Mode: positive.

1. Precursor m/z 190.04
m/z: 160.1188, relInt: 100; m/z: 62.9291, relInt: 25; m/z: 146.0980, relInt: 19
Likely inorganic or metal-containing ion. This scan alone may not settle the call. It comes off at 985 s.

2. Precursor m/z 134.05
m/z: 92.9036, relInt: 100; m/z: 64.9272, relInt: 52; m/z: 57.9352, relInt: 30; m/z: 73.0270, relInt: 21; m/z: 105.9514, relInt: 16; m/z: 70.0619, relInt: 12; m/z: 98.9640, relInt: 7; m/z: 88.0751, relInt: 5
Likely inorganic or metal-containing ion. This scan alone may not settle the call. It comes off at 985 s.

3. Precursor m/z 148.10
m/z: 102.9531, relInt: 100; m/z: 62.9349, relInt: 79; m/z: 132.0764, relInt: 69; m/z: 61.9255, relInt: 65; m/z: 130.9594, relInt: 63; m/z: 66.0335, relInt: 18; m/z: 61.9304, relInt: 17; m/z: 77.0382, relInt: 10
Likely inorganic or metal-containing ion. It comes off at 985 s.

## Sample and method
Species: Mus musculus
Instrument: ABI Sciex 5600 TripleTOF
Genotype: Ahr heterozygous (Ahr+/-)
Material: serum
Treatment: none (chow diet)
Data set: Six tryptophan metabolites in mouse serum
